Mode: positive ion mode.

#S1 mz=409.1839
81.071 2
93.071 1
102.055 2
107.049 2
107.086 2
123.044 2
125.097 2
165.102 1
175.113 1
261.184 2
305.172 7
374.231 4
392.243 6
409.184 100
Best ion formula, uncertain: C19H30NaO8+. Observed at 13.1 min.

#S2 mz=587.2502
131.050 5 C9H7O+
137.060 99 C8H9O2+
138.064 6
151.076 4 C9H11O2+
161.061 6 C10H9O2+
163.076 6 C10H11O2+
167.071 7 C9H11O3+
175.077 6 C11H11O2+
181.051 20 C9H9O4+
225.077 22 C11H13O5+
226.082 6
247.060 4
365.107 100
569.251 5
Best ion formula, uncertain: C31H39O11+. This ion alone may not settle the call. Observed at 13.1 min.

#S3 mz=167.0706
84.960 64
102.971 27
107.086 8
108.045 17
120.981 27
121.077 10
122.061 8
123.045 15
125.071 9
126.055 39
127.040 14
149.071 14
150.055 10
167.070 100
Best ion formula, uncertain: C9H11O3+. Some main peaks are unassigned, so the spectrum may be mixed. Observed at 13.1 min.

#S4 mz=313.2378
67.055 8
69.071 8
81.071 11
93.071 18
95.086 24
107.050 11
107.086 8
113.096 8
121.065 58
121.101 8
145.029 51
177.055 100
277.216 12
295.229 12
The ion is C18H33O4+. Observed at 13.1 min.

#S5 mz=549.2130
91.055 18 C7H7+
111.045 23 C6H7O2+
119.050 32 C8H7O+
125.060 19 C7H9O2+
153.055 100 C8H9O3+
167.071 35 C9H11O3+
174.068 18 C11H10O2+•
209.081 16 C11H13O4+
216.079 18 C13H12O3+•
251.107 16 C17H15O2+
307.097 57 C19H15O4+
308.103 19
339.124 96 C20H19O5+
340.130 48
Best ion formula, uncertain: C31H33O9+. Observed at 13.0 min.

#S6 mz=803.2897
137.061 2 C8H9O2+
175.037 18 C8H8NaO3+
205.048 2 C9H10NaO4+
219.063 5 C10H12NaO4+
385.127 12 C19H22NaO7+
386.129 2
392.124 2
395.110 2
399.142 14 C20H24NaO7+
400.145 2
410.135 7 C21H23NaO7+•
423.143 2 C22H24NaO7+
489.085 1 C26H17O10+
803.290 100 C41H48NaO15+ precursor
Ion C41H48NaO15+, likely [M+Na]+ of C41H48O15; structure open. Observed at 13.1 min.
Possible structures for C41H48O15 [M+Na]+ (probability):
- COc1cc(C(O)C(CO)Oc2ccc(C(O)C(CO)Oc3c(OC)cc(C4Oc5c(OC)cc(C=CCO)cc5C4CO)cc3OC)cc2OC)ccc1O (in silico), p=0.21
- something else, p=0.79

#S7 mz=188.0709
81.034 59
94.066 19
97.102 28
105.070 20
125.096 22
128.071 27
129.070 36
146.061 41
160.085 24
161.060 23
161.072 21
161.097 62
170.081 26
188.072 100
Best ion formula, uncertain: C11H10NO2+. Observed at 13.0 min.

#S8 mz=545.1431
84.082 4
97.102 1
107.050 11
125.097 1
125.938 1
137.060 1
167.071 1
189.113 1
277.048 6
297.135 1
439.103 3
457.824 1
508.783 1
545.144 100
Low-mass fragments fit 125.097 C8H13O+, 107.050 C7H7O+, 97.102 C7H13+, 84.082 C5H10N+. Often a marker: 84.082 (lysine or pipecolate immonium); isomers are possible. Observed at 13.1 min.

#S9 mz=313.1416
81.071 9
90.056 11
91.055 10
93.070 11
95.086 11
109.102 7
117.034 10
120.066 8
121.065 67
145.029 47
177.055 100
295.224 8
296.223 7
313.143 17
Low-mass fragments fit 121.065 C8H9O+, 120.066 C4H10NO3+, 109.102 C8H13+, 95.086 C7H11+, 93.070 C7H9+, 91.055 C7H7+, 90.056 C3H8NO2+, 81.071 C6H9+. Observed at 13.0 min.

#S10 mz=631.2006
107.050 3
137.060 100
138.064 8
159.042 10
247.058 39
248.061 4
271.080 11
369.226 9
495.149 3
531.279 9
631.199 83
Candidate ion formulas, none certain: C29H36NaO14+, score 0.80. The first would be C29H36O14 as [M+Na]+. Assuming C29H36NaO14+: fragment formulas: 271.080 C10H16NaO7+, 247.058 C11H12NaO5+, 159.042 C8H8NaO2+, 137.060 C8H9O2+. Observed at 13.1 min.

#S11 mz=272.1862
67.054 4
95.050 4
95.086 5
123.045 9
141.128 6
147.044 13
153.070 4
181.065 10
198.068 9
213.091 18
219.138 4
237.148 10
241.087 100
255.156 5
The ion is C14H26NO4+. This scan alone may not settle the call. Some main peaks are unassigned, so the spectrum may be mixed. Observed at 13.1 min.

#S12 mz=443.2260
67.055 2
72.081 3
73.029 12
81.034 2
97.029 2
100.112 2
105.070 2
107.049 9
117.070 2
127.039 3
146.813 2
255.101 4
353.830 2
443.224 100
Low-mass fragments fit 117.070 C9H9+, 107.049 C7H7O+, 105.070 C8H9+, 100.112 C6H14N+, 97.029 C5H5O2+, 81.034 C5H5O+, 73.029 C3H5O2+, 72.081 C4H10N+, 67.055 C5H7+. Observed at 13.0 min.

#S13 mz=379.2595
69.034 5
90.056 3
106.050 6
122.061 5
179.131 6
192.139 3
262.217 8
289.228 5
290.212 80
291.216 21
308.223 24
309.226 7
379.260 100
Ion C21H35N2O4+, likely [M+H]+ of C21H34N2O4; structure open. Observed at 13.2 min.

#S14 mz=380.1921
69.034 100 C4H5O+
70.038 5
87.045 39 C4H7O2+
105.055 9 C4H9O3+
155.071 19 C8H11O3+
173.081 13 C8H13O4+
191.092 10 C8H15O5+
259.119 18 C12H19O6+
277.129 18 C12H21O7+
278.133 3
345.155 4
363.166 7 C16H27O9+
Likely CC(O)CC(=O)OC(C)CC(=O)OC(C)CC(=O)OC(C)CC(=O)O (C16H26O9, [M+NH4]+). Likely class: Carboxylic acids and derivatives. Observed at 13.0 min.
Possible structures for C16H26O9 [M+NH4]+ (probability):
- CC(O)CC(=O)OC(C)CC(=O)OC(C)CC(=O)OC(C)CC(=O)O, p=0.78
- something else, p=0.22

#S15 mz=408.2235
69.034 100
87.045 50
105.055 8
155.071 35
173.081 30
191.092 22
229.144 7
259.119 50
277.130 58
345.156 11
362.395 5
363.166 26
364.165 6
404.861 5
Candidate ion formulas, none certain: C18H34NO9+, score 0.85. Assuming C18H34NO9+: fragments: 345.156 C16H25O8+, 277.130 C12H21O7+, 259.119 C12H19O6+, 229.144 C12H21O4+, 191.092 C8H15O5+, 173.081 C8H13O4+, 155.071 C8H11O3+, 105.055 C4H9O3+, 87.045 C4H7O2+, 69.034 C4H5O+. Observed at 13.0 min.

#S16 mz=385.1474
107.050 1 C7H7O+
109.027 1
127.037 1 C4H8NaO3+
195.063 11 C8H12NaO4+
196.067 1
213.074 14 C8H14NaO5+
214.077 2
281.100 8 C12H18NaO6+
282.104 2
299.111 8 C12H20NaO7+
300.115 1
385.148 100 C16H26NaO9+ precursor
Likely CC(O)CC(=O)OC(C)CC(=O)OC(C)CC(=O)OC(C)CC(=O)O (C16H26O9, [M+Na]+). Likely class: Carboxylic acids and derivatives. Observed at 13.0 min.
Possible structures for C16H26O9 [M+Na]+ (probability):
- CC(O)CC(=O)OC(C)CC(=O)OC(C)CC(=O)OC(C)CC(=O)O, p=0.78
- something else, p=0.22

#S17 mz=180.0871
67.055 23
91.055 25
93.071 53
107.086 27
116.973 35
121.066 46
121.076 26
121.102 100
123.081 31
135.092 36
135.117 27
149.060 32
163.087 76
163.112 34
Best ion formula, uncertain: C6H14NO5+. This ion alone may not settle the call. Some main peaks are unassigned, so the spectrum may be mixed. Observed at 13.0 min.

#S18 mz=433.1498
81.071 4 C6H9+
107.050 11 C7H7O+
161.060 8 C10H9O2+
167.071 20 C9H11O3+
181.050 100 C9H9O4+
182.053 11
193.086 12 C11H13O3+
207.065 5 C11H11O4+
221.082 23 C12H13O4+
249.077 7 C13H13O5+
403.140 54 C21H23O8+
404.144 20
415.140 8 C22H23O8+
433.147 10 C22H25O9+ precursor
Ion C22H25O9+, likely [M+H]+ of C22H24O9; structure open. Observed at 13.0 min.
Possible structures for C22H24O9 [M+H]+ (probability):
- C=C(C(=O)c1cc(OC)c(O)c(OC)c1)C(CO)C(=O)c1cc(OC)c(O)c(OC)c1, p=0.18
- COc1cc(C2OC(=O)C3C(c4cc(OC)c(O)c(OC)c4)OCC23)cc(OC)c1O (in silico), p=0.09
- something else, p=0.73

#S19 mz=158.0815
70.066 20 C4H8N+
72.045 39 C3H6NO+
84.082 26 C5H10N+
91.055 29
95.050 27 C6H7O+
98.061 32 C5H8NO+
100.076 17 C5H10NO+
112.076 50 C6H10NO+
114.056 20 C5H8NO2+
117.070 40
129.070 26
131.086 100
140.071 26 C7H10NO2+
158.082 60 C7H12NO3+ precursor
Ion C7H12NO3+, likely [M+H]+ of C7H11NO3; structure open. Observed at 13.1 min.

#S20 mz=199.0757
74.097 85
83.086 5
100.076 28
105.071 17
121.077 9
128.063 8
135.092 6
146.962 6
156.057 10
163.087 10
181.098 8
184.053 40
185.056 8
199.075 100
The ion is C13H11O2+. This ion alone may not settle the call. Observed at 13.1 min.

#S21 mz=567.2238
107.050 55 C7H7O+
111.045 10 C6H7O2+
137.060 24 C8H9O2+
153.055 31 C8H9O3+
161.060 10 C10H9O2+
167.071 100 C9H11O3+
175.076 29 C11H11O2+
187.076 9 C12H11O2+
191.071 10 C11H11O3+
307.097 8
339.124 43 C20H19O5+
341.137 19
351.123 18
357.134 10 C20H21O6+
Best ion formula, uncertain: C31H35O10+. Observed at 13.1 min.

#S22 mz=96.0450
53.003 1 C3HO+
68.050 3 C4H6N+
69.034 3 C4H5O+
69.046 2
69.071 1
79.055 1
96.045 100 C5H6NO+ precursor
Best ion formula, uncertain: C5H6NO+. Observed at 13.0 min.

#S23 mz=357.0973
121.029 59 C7H5O2+
181.050 19 C9H9O4+
226.063 14 C14H10O3+•
239.071 21 C15H11O3+
247.097 57
251.107 13 C17H15O2+
253.086 49 C16H13O3+
254.093 23
269.118 19 C17H17O3+
282.089 16
297.113 46
325.108 100
326.111 30
329.139 33
Ion C19H17O7+, likely [M+H]+ of C19H16O7; structure open. Observed at 13.0 min.

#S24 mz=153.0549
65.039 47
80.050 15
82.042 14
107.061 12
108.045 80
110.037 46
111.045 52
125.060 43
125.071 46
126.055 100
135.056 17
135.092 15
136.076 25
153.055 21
Ion C8H9O3+, likely [M+H]+ of C8H8O3; structure open. Some main peaks are unassigned, so the spectrum may be mixed. Observed at 13.0 min.

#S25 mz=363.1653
69.034 100 C4H5O+
70.038 5
87.045 41 C4H7O2+
105.055 9 C4H9O3+
107.050 13 C7H7O+
155.071 19 C8H11O3+
173.081 14 C8H13O4+
185.108 4
191.092 12 C8H15O5+
259.118 8 C12H19O6+
277.129 4 C12H21O7+
Likely CC(O)CC(=O)OC(C)CC(=O)OC(C)CC(=O)OC(C)CC(=O)O (C16H26O9, [M+H]+). Likely class: Carboxylic acids and derivatives. Observed at 13.0 min.
Possible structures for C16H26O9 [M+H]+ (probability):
- CC(O)CC(=O)OC(C)CC(=O)OC(C)CC(=O)OC(C)CC(=O)O, p=0.71
- something else, p=0.29

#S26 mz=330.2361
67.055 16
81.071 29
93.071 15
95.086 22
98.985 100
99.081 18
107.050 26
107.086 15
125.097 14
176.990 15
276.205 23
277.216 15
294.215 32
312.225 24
Losses from the precursor: 3 H2O to 276.205. Low-mass fragments fit 125.097 C8H13O+, 107.086 C8H11+, 107.050 C7H7O+, 99.081 C6H11O+, 95.086 C7H11+, 93.071 C7H9+, 81.071 C6H9+. Observed at 13.0 min.

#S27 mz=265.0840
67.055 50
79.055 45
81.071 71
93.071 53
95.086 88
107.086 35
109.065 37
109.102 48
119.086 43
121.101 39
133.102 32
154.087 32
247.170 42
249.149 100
Low-mass fragments fit 154.087 C8H12NO2+, 121.101 C9H13+, 119.086 C9H11+, 109.102 C8H13+, 109.065 C7H9O+, 107.086 C8H11+, 95.086 C7H11+, 93.071 C7H9+, 81.071 C6H9+, 79.055 C6H7+. Observed at 13.1 min.

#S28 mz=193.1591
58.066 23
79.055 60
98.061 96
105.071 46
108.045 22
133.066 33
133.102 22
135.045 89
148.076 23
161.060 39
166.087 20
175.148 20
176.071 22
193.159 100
The ion is C13H21O+. Possibly formed in the source. Observed at 13.1 min.

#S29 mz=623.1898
107.050 10 C7H7O+
136.960 1
137.060 3 C8H9O2+
189.053 13 C6H14KO4+
300.064 1
300.213 1
315.087 1 C17H15O6+
388.017 1
426.130 3 C18H27KO9+•
623.195 100 C31H36KO11+ precursor
Best ion formula, uncertain: C31H36KO11+. This ion alone may not settle the call. Observed at 13.0 min.

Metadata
Organism or sample type: Cyrtopodium glutiniferum
Acquired on: Q Exactive Plus
Preparation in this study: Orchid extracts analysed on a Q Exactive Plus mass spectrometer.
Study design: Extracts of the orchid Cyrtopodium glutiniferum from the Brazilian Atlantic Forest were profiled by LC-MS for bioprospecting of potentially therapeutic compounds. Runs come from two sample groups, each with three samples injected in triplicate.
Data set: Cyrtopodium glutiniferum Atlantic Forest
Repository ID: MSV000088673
